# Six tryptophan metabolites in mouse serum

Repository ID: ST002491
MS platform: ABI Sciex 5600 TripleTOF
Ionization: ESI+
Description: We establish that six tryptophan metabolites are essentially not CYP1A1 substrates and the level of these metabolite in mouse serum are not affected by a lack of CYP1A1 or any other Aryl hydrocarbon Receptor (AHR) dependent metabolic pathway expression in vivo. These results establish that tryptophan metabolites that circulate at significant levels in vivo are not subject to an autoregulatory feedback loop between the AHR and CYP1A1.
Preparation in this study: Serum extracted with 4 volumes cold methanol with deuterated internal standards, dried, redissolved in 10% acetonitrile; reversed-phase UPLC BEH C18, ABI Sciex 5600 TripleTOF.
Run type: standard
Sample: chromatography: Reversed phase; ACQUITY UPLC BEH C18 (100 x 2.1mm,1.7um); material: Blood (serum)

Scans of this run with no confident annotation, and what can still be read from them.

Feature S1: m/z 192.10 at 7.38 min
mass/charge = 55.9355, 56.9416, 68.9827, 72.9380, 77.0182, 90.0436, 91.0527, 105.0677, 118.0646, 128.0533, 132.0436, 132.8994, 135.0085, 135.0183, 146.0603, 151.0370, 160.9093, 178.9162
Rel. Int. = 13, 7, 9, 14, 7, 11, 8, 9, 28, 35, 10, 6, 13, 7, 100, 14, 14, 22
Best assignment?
Reads as inorganic or metal-containing ion. This scan alone may not settle the call. Confidence 0.78.

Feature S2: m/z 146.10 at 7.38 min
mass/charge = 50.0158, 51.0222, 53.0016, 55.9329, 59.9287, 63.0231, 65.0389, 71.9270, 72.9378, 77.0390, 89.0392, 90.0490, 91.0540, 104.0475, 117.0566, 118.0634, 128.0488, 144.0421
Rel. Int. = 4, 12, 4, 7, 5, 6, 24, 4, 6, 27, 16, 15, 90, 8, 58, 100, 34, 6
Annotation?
Reads as inorganic or metal-containing ion. This scan alone may not settle the call. Confidence 0.78.

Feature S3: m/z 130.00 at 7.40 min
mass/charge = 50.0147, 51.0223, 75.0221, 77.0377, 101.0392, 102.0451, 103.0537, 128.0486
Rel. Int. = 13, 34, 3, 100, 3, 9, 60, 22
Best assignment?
Reads as inorganic or metal-containing ion. This scan alone may not settle the call. Confidence 0.78.

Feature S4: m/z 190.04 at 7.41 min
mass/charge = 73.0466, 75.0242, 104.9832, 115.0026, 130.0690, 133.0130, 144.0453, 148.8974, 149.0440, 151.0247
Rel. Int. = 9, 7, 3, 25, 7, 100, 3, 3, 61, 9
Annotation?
Reads as inorganic or metal-containing ion. This scan alone may not settle the call. Confidence 0.78. The spectrum may be mixed.

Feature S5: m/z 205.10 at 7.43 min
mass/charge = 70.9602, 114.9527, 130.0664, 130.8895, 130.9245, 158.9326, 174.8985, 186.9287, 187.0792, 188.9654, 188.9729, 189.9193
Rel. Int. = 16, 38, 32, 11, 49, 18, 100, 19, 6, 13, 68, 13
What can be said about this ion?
Reads as inorganic or metal-containing ion. This scan alone may not settle the call. Confidence 0.78. The spectrum may be mixed.

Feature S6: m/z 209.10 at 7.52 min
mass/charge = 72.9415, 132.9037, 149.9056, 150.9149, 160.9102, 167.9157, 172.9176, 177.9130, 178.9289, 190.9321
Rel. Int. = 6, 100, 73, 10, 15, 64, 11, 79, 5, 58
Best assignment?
Reads as inorganic or metal-containing ion. Confidence 0.80.

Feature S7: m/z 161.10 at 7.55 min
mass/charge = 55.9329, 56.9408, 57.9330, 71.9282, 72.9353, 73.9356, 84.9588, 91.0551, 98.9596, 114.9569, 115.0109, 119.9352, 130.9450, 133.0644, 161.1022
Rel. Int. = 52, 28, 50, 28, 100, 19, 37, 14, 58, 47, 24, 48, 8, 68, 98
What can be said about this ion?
Reads as inorganic or metal-containing ion. This scan alone may not settle the call. Confidence 0.78.

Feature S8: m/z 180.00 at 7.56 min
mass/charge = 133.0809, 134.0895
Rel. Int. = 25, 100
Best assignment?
Reads as inorganic or metal-containing ion. This scan alone may not settle the call. Confidence 0.78.

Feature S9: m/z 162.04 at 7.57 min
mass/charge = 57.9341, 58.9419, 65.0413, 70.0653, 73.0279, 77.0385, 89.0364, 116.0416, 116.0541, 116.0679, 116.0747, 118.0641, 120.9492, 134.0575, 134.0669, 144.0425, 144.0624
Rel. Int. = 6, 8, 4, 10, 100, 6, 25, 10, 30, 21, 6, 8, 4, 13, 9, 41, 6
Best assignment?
No annotation.

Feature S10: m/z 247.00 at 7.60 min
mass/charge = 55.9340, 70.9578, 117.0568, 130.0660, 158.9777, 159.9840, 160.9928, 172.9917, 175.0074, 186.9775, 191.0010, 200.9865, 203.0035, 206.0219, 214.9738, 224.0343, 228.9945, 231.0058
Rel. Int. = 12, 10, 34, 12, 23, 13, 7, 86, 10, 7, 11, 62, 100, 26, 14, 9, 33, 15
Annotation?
Reads as inorganic or metal-containing ion. This scan alone may not settle the call. Confidence 0.78.

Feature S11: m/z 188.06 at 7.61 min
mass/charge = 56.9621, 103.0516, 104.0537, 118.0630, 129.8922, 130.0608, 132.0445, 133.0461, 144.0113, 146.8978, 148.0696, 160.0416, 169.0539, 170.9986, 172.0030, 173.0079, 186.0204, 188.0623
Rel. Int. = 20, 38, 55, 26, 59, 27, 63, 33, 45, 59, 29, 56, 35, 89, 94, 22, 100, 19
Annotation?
Reads as inorganic or metal-containing ion. This scan alone may not settle the call. Confidence 0.78.

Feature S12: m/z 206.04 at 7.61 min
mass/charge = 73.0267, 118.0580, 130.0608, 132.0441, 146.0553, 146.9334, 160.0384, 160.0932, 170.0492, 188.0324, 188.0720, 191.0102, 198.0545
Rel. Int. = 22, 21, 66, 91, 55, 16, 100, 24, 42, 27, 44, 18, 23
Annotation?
Unknown.

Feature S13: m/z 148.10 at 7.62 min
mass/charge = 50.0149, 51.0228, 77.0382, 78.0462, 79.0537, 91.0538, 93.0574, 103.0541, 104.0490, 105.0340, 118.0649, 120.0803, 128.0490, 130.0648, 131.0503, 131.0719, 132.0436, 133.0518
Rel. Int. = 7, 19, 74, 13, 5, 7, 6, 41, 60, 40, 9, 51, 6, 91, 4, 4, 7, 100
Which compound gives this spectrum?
Reads as inorganic or metal-containing ion. This scan alone may not settle the call. Confidence 0.78.

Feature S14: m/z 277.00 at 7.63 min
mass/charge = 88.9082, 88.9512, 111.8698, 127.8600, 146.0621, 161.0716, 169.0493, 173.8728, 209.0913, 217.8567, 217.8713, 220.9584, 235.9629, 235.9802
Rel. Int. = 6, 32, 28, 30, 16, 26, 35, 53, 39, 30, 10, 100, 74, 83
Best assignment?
Reads as inorganic or metal-containing ion. This scan alone may not settle the call. Confidence 0.78. The spectrum may be mixed.

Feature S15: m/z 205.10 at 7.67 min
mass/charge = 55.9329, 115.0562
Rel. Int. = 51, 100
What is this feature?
Reads as inorganic or metal-containing ion. This scan alone may not settle the call. Confidence 0.78.

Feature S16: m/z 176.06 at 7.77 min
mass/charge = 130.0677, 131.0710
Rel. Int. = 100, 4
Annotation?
Reads as inorganic or metal-containing ion. This scan alone may not settle the call. Confidence 0.78.

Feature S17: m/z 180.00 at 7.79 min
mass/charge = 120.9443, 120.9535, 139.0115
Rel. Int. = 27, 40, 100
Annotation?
Reads as inorganic or metal-containing ion. This scan alone may not settle the call. Confidence 0.78.

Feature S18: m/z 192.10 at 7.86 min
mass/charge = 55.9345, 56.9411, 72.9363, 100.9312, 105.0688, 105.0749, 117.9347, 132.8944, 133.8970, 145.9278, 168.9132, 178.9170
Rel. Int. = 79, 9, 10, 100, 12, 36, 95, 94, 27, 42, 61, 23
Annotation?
Reads as inorganic or metal-containing ion. This scan alone may not settle the call. Confidence 0.78.

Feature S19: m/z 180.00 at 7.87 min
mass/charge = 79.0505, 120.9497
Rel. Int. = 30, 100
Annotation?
Reads as inorganic or metal-containing ion. This scan alone may not settle the call. Confidence 0.78.

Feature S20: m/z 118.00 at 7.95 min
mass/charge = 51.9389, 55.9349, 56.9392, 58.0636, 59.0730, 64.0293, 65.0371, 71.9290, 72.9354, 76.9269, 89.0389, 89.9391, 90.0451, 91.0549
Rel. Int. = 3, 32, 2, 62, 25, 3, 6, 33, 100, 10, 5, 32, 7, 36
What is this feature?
Reads as inorganic or metal-containing ion. This scan alone may not settle the call. Confidence 0.78.

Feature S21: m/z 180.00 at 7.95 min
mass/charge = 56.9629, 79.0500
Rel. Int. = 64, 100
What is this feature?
Reads as inorganic or metal-containing ion. This scan alone may not settle the call. Confidence 0.78.

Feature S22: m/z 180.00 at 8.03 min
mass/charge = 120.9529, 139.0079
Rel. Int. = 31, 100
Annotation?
Reads as inorganic or metal-containing ion. This scan alone may not settle the call. Confidence 0.78. The spectrum may be mixed.

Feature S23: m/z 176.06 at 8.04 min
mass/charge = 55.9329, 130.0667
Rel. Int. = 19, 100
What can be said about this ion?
Reads as inorganic or metal-containing ion. This scan alone may not settle the call. Confidence 0.78.

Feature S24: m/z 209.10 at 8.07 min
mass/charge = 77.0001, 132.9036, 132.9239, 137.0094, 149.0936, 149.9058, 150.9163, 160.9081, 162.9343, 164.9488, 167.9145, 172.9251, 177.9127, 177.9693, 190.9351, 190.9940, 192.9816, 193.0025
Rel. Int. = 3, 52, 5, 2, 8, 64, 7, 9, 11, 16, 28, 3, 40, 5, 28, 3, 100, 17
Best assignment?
Reads as inorganic or metal-containing ion. Confidence 0.80.

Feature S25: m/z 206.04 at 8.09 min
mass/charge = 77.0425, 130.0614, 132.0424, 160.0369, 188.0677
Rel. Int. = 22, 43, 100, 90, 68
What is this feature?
Reads as inorganic or metal-containing ion. This scan alone may not settle the call. Confidence 0.78. The spectrum may be mixed.
